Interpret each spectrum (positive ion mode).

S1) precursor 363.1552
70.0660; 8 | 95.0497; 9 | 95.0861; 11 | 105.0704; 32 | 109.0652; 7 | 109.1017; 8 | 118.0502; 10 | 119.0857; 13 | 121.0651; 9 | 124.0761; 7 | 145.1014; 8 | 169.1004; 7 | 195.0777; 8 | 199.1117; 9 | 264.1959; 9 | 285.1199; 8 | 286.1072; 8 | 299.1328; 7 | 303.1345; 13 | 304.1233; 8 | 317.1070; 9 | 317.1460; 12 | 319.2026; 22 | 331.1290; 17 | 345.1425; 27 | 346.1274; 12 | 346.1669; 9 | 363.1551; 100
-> Best ion formula, uncertain: C18H23N2O6+. Retention time: 253 s.
Peaks:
  m/z 70.0660 C4H8N+
  m/z 95.0497 C6H7O+
  m/z 95.0861 C7H11+
  m/z 105.0704 C8H9+
  m/z 109.0652 C7H9O+
  m/z 109.1017 C8H13+
  m/z 118.0502 C4H8NO3+
  m/z 119.0857 C9H11+
  m/z 121.0651 C8H9O+
  m/z 124.0761 C7H10NO+
  m/z 145.1014 C11H13+
  m/z 195.0777 C9H11N2O3+ (loss of C9H12O3)
  m/z 199.1117 C14H15O+ (loss of C4H8N2O5)
  m/z 286.1072 C16H16NO4+ (loss of C2H7NO2)
  m/z 303.1345 C16H19N2O4+ (loss of C2H4O2)
  m/z 331.1290 C17H19N2O5+ (loss of CH4O)
  m/z 363.1551 precursor

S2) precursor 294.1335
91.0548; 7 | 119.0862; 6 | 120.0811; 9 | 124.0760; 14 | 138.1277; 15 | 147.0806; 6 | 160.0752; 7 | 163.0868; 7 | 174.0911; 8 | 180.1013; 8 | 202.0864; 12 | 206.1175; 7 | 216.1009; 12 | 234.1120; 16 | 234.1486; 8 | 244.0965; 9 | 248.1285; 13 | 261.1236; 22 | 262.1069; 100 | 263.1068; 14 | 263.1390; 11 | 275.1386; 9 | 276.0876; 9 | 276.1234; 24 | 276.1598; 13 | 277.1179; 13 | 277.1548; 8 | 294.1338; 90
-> C15H20NO5+; most likely C15H19NO5 as [M+H]+. No structure assigned. Retention time: 247 s.

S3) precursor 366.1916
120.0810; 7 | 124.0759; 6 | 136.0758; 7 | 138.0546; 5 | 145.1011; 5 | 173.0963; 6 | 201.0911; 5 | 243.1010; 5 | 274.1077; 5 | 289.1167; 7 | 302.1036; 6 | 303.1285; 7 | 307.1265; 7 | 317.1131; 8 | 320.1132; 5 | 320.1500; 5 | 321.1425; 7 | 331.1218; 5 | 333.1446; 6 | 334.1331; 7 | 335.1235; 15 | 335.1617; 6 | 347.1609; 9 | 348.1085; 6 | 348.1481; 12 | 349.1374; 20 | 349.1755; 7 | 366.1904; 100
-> Best ion formula, uncertain: C19H28NO6+. A better scan would help confirm this. Retention time: 251 s.

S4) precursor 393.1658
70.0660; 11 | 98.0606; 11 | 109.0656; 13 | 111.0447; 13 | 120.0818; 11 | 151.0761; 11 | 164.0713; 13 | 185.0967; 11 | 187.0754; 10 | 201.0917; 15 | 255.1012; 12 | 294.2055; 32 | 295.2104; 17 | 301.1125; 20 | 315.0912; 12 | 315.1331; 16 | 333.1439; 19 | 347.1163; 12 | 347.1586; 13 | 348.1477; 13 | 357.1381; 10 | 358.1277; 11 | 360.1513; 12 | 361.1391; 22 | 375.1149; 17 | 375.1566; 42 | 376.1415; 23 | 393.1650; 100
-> Best ion formula, uncertain: C19H25N2O7+. Retention time: 249 s.
Peaks:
  m/z 70.0660 C4H8N+
  m/z 98.0606 C5H8NO+
  m/z 109.0656 C7H9O+
  m/z 111.0447 C6H7O2+
  m/z 120.0818 C8H10N+
  m/z 151.0761 C9H11O2+
  m/z 164.0713 C9H10NO2+
  m/z 185.0967 C13H13O+
  m/z 187.0754 C12H11O2+
  m/z 201.0917 C13H13O2+ (loss of C6H12N2O5)
  m/z 315.1331 C14H21NO7+•
  m/z 375.1566 C19H23N2O6+ (loss of H2O)
  m/z 376.1415 C19H22NO7+ (loss of NH3)
  m/z 393.1650 precursor

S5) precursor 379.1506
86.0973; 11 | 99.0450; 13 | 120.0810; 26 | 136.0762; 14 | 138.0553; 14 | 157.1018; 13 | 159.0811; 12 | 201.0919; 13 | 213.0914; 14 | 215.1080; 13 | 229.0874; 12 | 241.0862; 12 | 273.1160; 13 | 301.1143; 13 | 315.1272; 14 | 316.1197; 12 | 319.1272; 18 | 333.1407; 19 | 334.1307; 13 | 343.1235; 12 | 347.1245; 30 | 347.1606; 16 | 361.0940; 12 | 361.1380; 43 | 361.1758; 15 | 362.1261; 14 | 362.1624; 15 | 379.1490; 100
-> Precursor loses NH3 to 362.1261, CH4O to 347.1245, CH3NO to 334.1307. Fragments with one fitting formula: 157.1018 C12H13+, 138.0553 C7H8NO2+, 136.0762 C8H10NO+, 120.0810 C8H10N+, 99.0450 C5H7O2+, 86.0973 C5H12N+. Commonly read as 136.0762 (tyrosine immonium), 120.0810 (phenylalanine immonium), 86.0973 (leucine or isoleucine immonium), though other structures fit. Retention time: 252 s.

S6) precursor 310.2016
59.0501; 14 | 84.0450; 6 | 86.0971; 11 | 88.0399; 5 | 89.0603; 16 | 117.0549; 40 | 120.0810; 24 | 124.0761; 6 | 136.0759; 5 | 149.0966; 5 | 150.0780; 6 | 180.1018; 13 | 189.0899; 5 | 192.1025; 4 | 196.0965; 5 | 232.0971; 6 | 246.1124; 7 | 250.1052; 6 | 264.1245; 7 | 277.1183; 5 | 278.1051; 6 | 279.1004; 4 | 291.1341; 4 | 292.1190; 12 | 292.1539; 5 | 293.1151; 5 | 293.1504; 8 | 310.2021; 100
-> C17H28NO4+; most likely C17H27NO4 as [M+H]+. No structure assigned. Retention time: 252 s.
Peaks:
  m/z 59.0501 C3H7O+
  m/z 84.0450 C4H6NO+
  m/z 86.0971 C5H12N+
  m/z 88.0399 C3H6NO2+
  m/z 117.0549 C5H9O3+ (loss of C12H19NO)
  m/z 120.0810 C8H10N+ (loss of C9H18O4)
  m/z 124.0761 C7H10NO+ (loss of C10H18O3)
  m/z 136.0759 C8H10NO+ (loss of C9H18O3)
  m/z 149.0966 C10H13O+ (loss of C7H15NO3)
  m/z 180.1018 C10H14NO2+ (loss of C7H14O2)
  m/z 192.1025 C11H14NO2+ (loss of C6H14O2)
  m/z 196.0965 C10H14NO3+ (loss of C7H14O)
  m/z 310.2021 precursor

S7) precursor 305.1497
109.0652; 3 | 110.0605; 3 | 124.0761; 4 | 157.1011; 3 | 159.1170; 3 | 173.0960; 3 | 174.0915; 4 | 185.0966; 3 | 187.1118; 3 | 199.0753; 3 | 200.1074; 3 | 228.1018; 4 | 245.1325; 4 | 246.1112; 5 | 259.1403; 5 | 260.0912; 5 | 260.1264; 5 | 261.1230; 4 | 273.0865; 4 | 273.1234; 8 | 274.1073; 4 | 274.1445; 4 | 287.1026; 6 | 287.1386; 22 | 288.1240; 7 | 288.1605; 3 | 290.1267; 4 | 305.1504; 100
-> Ion formula C16H21N2O4+; adduct and structure open. Retention time: 249 s.
Peaks:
  m/z 109.0652 C7H9O+ (loss of C9H12N2O3)
  m/z 110.0605 C6H8NO+ (loss of C10H13NO3)
  m/z 124.0761 C7H10NO+ (loss of C9H11NO3)
  m/z 157.1011 C12H13+ (loss of C4H8N2O4)
  m/z 159.1170 C12H15+ (loss of C4H6N2O4)
  m/z 173.0960 C12H13O+ (loss of C4H8N2O3)
  m/z 174.0915 C11H12NO+ (loss of C5H9NO3)
  m/z 185.0966 C13H13O+ (loss of C3H8N2O3)
  m/z 187.1118 C13H15O+ (loss of C3H6N2O3)
  m/z 199.0753 C13H11O2+ (loss of C3H10N2O2)
  m/z 200.1074 C13H14NO+ (loss of C3H7NO3)
  m/z 228.1018 C14H14NO2+ (loss of C2H7NO2)
  m/z 273.1234 C15H17N2O3+ (loss of CH4O)
  m/z 274.1073 C15H16NO4+ (loss of CH5N)
  m/z 288.1240 C16H18NO4+ (loss of NH3)
  m/z 290.1267 C15H18N2O4+•
  m/z 305.1504 precursor

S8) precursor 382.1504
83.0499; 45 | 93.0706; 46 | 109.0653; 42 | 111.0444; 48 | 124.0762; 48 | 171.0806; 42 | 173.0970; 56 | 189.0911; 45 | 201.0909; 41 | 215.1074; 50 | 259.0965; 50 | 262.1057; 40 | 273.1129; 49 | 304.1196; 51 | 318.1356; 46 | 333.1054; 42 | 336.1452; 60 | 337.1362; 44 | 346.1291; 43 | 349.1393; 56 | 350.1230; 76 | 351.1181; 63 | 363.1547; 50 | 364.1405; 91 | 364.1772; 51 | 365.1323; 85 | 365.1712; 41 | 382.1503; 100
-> Reads as metal adduct ion. Retention time: 259 s.

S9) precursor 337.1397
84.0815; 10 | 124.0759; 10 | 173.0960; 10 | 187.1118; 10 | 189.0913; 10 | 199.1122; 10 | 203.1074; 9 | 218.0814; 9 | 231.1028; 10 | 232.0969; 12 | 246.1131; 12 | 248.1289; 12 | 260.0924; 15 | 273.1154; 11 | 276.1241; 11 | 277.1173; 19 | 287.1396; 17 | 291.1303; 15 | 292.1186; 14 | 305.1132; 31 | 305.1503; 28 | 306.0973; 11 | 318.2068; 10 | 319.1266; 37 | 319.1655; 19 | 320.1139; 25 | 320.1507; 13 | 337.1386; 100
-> Best ion formula, uncertain: C16H21N2O6+. Retention time: 258 s.
Peaks:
  m/z 84.0815 C5H10N+
  m/z 124.0759 C7H10NO+
  m/z 173.0960 C12H13O+ (loss of C4H8N2O5)
  m/z 187.1118 C13H15O+ (loss of C3H6N2O5)
  m/z 189.0913 C12H13O2+ (loss of C4H8N2O4)
  m/z 199.1122 C14H15O+ (loss of C2H6N2O5)
  m/z 203.1074 C13H15O2+ (loss of C3H6N2O4)
  m/z 218.0814 C12H12NO3+ (loss of C4H9NO3)
  m/z 231.1028 C14H15O3+ (loss of C2H6N2O3)
  m/z 232.0969 C13H14NO3+ (loss of C3H7NO3)
  m/z 246.1131 C14H16NO3+ (loss of C2H5NO3)
  m/z 248.1289 C14H18NO3+ (loss of C2H3NO3)
  m/z 260.0924 C14H14NO4+ (loss of C2H7NO2)
  m/z 276.1241 C15H18NO4+ (loss of CH3NO2)
  m/z 292.1186 C15H18NO5+ (loss of CH3NO)
  m/z 305.1132 C15H17N2O5+ (loss of CH4O)
  m/z 306.0973 C15H16NO6+ (loss of CH5N)
  m/z 320.1139 C16H18NO6+ (loss of NH3)
  m/z 337.1386 precursor

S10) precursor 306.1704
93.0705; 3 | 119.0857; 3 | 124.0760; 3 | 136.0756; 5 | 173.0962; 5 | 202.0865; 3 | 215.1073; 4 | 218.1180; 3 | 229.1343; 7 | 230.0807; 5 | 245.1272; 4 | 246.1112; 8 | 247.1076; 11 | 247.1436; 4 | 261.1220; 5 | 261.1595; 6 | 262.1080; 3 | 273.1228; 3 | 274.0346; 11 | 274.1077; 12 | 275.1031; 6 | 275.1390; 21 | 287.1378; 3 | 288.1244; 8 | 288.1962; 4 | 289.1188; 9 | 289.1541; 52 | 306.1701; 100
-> Ion formula C17H24NO4+; adduct and structure open. A better scan would help confirm this. Retention time: 258 s.

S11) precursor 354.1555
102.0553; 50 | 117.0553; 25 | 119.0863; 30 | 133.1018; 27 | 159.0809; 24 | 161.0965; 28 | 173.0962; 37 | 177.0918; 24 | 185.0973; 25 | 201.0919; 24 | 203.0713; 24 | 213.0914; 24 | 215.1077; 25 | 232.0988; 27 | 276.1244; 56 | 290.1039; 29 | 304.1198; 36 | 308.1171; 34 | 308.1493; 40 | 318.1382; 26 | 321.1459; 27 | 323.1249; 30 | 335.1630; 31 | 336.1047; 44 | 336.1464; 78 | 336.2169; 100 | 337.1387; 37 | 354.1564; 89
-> Likely calcium adduct ion: CaC14H29NO5Na+. Retention time: 258 s.

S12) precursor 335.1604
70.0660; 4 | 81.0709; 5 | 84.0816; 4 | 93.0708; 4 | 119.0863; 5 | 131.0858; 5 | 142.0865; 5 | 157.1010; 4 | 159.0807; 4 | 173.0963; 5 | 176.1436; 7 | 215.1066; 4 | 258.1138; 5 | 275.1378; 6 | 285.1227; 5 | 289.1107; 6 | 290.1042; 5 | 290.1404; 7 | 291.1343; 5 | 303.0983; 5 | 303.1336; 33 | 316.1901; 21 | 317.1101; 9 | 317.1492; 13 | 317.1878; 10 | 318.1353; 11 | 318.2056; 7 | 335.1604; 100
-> Best ion formula, uncertain: C17H23N2O5+. A better scan would help confirm this. Retention time: 258 s.
Peaks:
  m/z 70.0660 C4H8N+
  m/z 81.0709 C6H9+
  m/z 84.0816 C5H10N+
  m/z 93.0708 C7H9+
  m/z 119.0863 C9H11+
  m/z 131.0858 C10H11+
  m/z 142.0865 C7H12NO2+ (loss of C10H11NO3)
  m/z 157.1010 C12H13+ (loss of C5H10N2O5)
  m/z 159.0807 C11H11O+ (loss of C6H12N2O4)
  m/z 173.0963 C12H13O+ (loss of C5H10N2O4)
  m/z 176.1436 C12H18N+ (loss of C5H5NO5)
  m/z 215.1066 C14H15O2+ (loss of C3H8N2O3)
  m/z 258.1138 C15H16NO3+ (loss of C2H7NO2)
  m/z 290.1042 C15H16NO5+ (loss of C2H7N)
  m/z 290.1404 C16H20NO4+ (loss of CH3NO)
  m/z 291.1343 C15H19N2O4+ (loss of C2H4O)
  m/z 318.1353 C17H20NO5+ (loss of NH3)
  m/z 335.1604 precursor

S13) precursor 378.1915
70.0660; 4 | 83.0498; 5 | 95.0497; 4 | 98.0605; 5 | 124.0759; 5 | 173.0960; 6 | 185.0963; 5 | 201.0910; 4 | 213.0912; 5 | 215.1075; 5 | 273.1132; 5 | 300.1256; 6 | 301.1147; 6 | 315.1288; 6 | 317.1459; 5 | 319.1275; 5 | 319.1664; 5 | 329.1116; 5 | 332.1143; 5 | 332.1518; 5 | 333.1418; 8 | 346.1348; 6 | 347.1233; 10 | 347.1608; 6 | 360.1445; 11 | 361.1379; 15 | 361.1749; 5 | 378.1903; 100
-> Best ion formula, uncertain: C20H28NO6+. Retention time: 259 s.

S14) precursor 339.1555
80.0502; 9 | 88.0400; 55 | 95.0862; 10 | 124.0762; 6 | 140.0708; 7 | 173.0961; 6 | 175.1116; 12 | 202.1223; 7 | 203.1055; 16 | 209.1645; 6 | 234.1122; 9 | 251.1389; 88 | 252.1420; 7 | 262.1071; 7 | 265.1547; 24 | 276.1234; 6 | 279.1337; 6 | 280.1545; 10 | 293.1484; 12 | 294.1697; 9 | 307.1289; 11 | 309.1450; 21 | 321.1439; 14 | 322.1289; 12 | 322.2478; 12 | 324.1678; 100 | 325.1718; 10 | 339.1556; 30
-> Best ion formula, uncertain: C16H23N2O6+. A better scan would help confirm this. Retention time: 258 s.
Peaks:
  m/z 80.0502 C5H6N+
  m/z 88.0400 C3H6NO2+
  m/z 95.0862 C7H11+
  m/z 124.0762 C7H10NO+
  m/z 140.0708 C7H10NO2+ (loss of C9H13NO4)
  m/z 173.0961 C12H13O+ (loss of C4H10N2O5)
  m/z 175.1116 C12H15O+ (loss of C4H8N2O5)
  m/z 202.1223 C13H16NO+ (loss of C3H7NO5)
  m/z 251.1389 C13H19N2O3+ (loss of C3H4O3)
  m/z 265.1547 C14H21N2O3+ (loss of C2H2O3)
  m/z 276.1234 C15H18NO4+ (loss of CH5NO2)
  m/z 280.1545 C15H22NO4+ (loss of CHNO2)
  m/z 307.1289 C15H19N2O5+ (loss of CH4O)
  m/z 309.1450 C15H21N2O5+ (loss of CH2O)
  m/z 322.1289 C16H20NO6+ (loss of NH3)
  m/z 339.1556 precursor

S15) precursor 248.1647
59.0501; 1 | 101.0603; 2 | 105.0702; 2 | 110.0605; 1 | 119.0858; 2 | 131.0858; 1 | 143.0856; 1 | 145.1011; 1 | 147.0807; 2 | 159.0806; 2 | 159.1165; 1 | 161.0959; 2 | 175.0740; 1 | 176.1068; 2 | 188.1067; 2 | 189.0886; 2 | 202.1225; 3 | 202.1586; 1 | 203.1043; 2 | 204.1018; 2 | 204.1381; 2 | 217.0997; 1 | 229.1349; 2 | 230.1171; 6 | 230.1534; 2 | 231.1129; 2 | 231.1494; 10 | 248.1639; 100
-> Ion formula C15H22NO2+; adduct and structure open. Retention time: 251 s.

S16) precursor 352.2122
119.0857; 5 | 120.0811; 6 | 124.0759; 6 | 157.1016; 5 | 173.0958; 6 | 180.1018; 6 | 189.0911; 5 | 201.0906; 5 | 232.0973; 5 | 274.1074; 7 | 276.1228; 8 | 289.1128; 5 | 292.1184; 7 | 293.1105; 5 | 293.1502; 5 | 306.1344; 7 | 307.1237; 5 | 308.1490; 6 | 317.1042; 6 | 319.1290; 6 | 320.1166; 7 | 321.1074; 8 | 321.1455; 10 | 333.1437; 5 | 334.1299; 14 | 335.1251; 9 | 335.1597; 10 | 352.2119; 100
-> Best ion formula, uncertain: C19H30NO5+. Another ion of the same compound would help confirm this. Retention time: 257 s.

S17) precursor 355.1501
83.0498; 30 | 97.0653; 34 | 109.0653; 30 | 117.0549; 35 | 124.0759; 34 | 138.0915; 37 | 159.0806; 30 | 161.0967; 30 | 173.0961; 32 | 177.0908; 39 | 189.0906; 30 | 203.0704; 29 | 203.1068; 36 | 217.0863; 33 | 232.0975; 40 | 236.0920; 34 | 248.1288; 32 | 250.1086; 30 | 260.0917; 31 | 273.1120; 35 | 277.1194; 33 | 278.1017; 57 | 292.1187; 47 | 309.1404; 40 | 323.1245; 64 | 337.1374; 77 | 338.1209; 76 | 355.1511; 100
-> Best ion formula, uncertain: C16H23N2O7+. Another ion of the same compound would help confirm this. Retention time: 246 s.
Peaks:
  m/z 83.0498 C5H7O+
  m/z 97.0653 C6H9O+
  m/z 109.0653 C7H9O+
  m/z 117.0549 C5H9O3+
  m/z 124.0759 C7H10NO+
  m/z 138.0915 C8H12NO+
  m/z 159.0806 C11H11O+ (loss of C5H12N2O6)
  m/z 161.0967 C11H13O+ (loss of C5H10N2O6)
  m/z 173.0961 C12H13O+ (loss of C4H10N2O6)
  m/z 177.0908 C11H13O2+ (loss of C5H10N2O5)
  m/z 189.0906 C12H13O2+ (loss of C4H10N2O5)
  m/z 203.0704 C12H11O3+ (loss of C4H12N2O4)
  m/z 203.1068 C13H15O2+ (loss of C3H8N2O5)
  m/z 217.0863 C13H13O3+ (loss of C3H10N2O4)
  m/z 232.0975 C13H14NO3+ (loss of C3H9NO4)
  m/z 236.0920 C12H14NO4+ (loss of C4H9NO3)
  m/z 248.1288 C14H18NO3+ (loss of C2H5NO4)
  m/z 250.1086 C13H16NO4+ (loss of C3H7NO3)
  m/z 260.0917 C14H14NO4+ (loss of C2H9NO3)
  m/z 277.1194 C14H17N2O4+ (loss of C2H6O3)
  m/z 292.1187 C15H18NO5+ (loss of CH5NO2)
  m/z 323.1245 C15H19N2O6+ (loss of CH4O)
  m/z 355.1511 precursor

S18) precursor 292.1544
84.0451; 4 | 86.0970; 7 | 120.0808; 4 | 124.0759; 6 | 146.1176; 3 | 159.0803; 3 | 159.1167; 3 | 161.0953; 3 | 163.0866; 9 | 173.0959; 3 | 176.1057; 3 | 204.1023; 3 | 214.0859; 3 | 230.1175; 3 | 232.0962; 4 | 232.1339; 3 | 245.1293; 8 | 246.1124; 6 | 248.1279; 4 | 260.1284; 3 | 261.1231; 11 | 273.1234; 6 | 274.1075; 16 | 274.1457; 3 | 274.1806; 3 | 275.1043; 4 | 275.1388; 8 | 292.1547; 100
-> Best ion formula, uncertain: C16H22NO4+. A better scan would help confirm this. Retention time: 249 s.

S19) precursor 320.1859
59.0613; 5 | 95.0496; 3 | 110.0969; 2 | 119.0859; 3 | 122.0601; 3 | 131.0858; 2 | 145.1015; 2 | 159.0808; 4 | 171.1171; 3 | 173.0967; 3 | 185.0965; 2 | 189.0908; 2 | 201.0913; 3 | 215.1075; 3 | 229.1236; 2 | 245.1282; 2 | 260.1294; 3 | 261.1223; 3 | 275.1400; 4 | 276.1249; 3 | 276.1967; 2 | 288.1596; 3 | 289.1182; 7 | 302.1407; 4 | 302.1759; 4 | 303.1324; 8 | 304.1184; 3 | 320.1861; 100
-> Best ion formula, uncertain: C18H26NO4+. Retention time: 255 s.
Peaks:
  m/z 95.0496 C6H7O+
  m/z 119.0859 C9H11+
  m/z 131.0858 C10H11+ (loss of C8H15NO4)
  m/z 145.1015 C11H13+ (loss of C7H13NO4)
  m/z 159.0808 C11H11O+ (loss of C7H15NO3)
  m/z 171.1171 C13H15+ (loss of C5H11NO4)
  m/z 173.0967 C12H13O+ (loss of C6H13NO3)
  m/z 185.0965 C13H13O+ (loss of C5H13NO3)
  m/z 189.0908 C12H13O2+ (loss of C6H13NO2)
  m/z 201.0913 C13H13O2+ (loss of C5H13NO2)
  m/z 215.1075 C14H15O2+ (loss of C4H11NO2)
  m/z 229.1236 C15H17O2+ (loss of C3H9NO2)
  m/z 260.1294 C15H18NO3+ (loss of C3H8O)
  m/z 276.1249 C15H18NO4+ (loss of C3H8)
  m/z 276.1967 C17H26NO2+ (loss of CO2)
  m/z 288.1596 C17H22NO3+ (loss of CH4O)
  m/z 302.1759 C18H24NO3+ (loss of H2O)
  m/z 320.1861 precursor

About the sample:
Source given for the study: environmental samples
Sample metadata: extract: PPL solid-phase extraction; method: laboratory 12; material: algae extract 15% in marine DOM
Title: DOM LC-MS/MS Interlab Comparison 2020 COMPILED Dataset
